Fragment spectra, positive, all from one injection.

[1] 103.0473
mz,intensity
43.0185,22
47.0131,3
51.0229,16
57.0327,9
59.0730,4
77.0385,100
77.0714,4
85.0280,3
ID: Unassigned. Elutes at 1010 s.

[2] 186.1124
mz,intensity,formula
56.0499,17,C3H6N+
67.0547,22,C5H7+
74.0604,28,C3H8NO+
74.0963,8,C4H12N+
95.0486,24,C6H7O+ (loss of C3H9NO2)
113.0602,9,C6H9O2+ (loss of C3H7NO)
126.0904,63,C7H12NO+ (loss of C2H4O2)
130.1585,36,
168.1004,54,
186.1123,100,precursor
ID: C9H16NO3+; most likely C9H15NO3 as [M+H]+. No structure assigned. Estimated probability 0.86. Elutes at 992 s.
Candidates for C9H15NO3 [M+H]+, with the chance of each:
  Ecgonine, CN1C2CCC1C(C(=O)O)C(O)C2 0.12
  none of these 0.88

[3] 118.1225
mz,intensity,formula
44.0501,17,C2H6N+ (loss of C4H10O)
45.0338,4,
46.0652,1,
58.0654,82,C3H8N+ (loss of C3H8O)
59.0730,100,
72.0807,19,C4H10N+ (loss of C2H6O)
74.0591,1,
74.0964,10,C4H12N+ (loss of C2H4O)
100.1115,21,C6H14N+ (loss of H2O)
118.1216,10,precursor
ID: Likely N,N-Diethylethanolamine, CCN(CC)CCO (C6H15NO, [M+H]+). Likely class: Organonitrogen compounds. Estimated probability 0.80. Elutes at 1017 s.
Candidates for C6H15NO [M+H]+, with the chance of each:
  N,N-Diethylethanolamine, CCN(CC)CCO 0.80
  none of these 0.20

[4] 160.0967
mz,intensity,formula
44.0502,15,C2H6N+
55.0185,4,C3H3O+
56.0496,3,C3H6N+
58.0272,2,
58.0650,24,C3H8N+ dimethyliminium
88.0761,58,C4H10NO+ (loss of C3H4O2)
98.0587,3,
114.0923,3,
116.0477,4,
160.0963,100,precursor
ID: Likely Betonicine, C[N+]1(C)CC(O)CC1C(=O)[O-] (C7H13NO3, [M+H]+). Estimated probability 0.84. Elutes at 1015 s.
Candidates, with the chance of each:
  Betonicine, C[N+]1(C)CC(O)CC1C(=O)[O-] as [M+H]+ 0.84
  4-methyl-1,4-oxazepane-6-carboxylic acid, CN1CCOCC(C(=O)O)C1 as [M+H]+ 0.05
  4-hydroxy-1,1-dimethyl-3-pyrrolidin-1-iumcarboxylic acid, C[N+]1(C)CC(O)C(C(=O)O)C1 as [M]+ 0.04
  none of these 0.07

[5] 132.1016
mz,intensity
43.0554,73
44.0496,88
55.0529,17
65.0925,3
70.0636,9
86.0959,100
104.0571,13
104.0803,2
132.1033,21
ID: Neutral losses: CH2O2 to 86.0959. Fragments with one fitting formula: 86.0959 C5H12N+, 44.0496 C2H6N+. Often a marker: 86.0959 (leucine or isoleucine immonium); isomers are possible. Elutes at 998 s.

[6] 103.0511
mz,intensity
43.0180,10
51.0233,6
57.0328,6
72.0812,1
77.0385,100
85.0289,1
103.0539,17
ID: Fragments with one fitting formula: 57.0328 C3H5O+, 51.0233 C4H3+, 43.0180 C2H3O+. Elutes at 1026 s.

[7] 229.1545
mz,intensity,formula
55.0184,3,C3H3O+
58.0651,13,C3H8N+
60.0807,8,C3H10N+
70.0651,33,C4H8N+
114.0542,4,C5H8NO2+
124.0754,5,C7H10NO+
126.0899,3,
142.0854,47,C7H12NO2+ (loss of C4H9NO)
170.0826,4,
229.1546,100,precursor
ID: [M]+ of C11H21N2O3; best candidate, uncertain: Tmap, CC(C(=O)N1CCCC1C(=O)[O-])[N+](C)(C)C. Likely class: Carboxylic acids and derivatives. Estimated probability 0.70. Elutes at 1007 s.
Candidates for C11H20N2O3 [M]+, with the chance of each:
  Tmap, CC(C(=O)N1CCCC1C(=O)[O-])[N+](C)(C)C 0.70
  none of these 0.30

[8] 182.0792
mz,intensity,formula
88.0749,9,C4H10NO+ (loss of C3H3NaO2)
110.0575,74,C4H9NNaO+ (loss of C3H4O2)
154.0859,25,
164.0622,9,
182.0785,100,precursor
ID: [M+Na]+ of C7H13NO3; best candidate, uncertain: Betonicine, C[N+]1(C)CC(O)CC1C(=O)[O-]. Another ion of the same compound would help confirm this. Estimated probability 0.64. Elutes at 1019 s.

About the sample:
Sample origin: Homo sapiens
Instrument: 6545 Q-TOF LC/MS
Dose: 10 uL injection
Title: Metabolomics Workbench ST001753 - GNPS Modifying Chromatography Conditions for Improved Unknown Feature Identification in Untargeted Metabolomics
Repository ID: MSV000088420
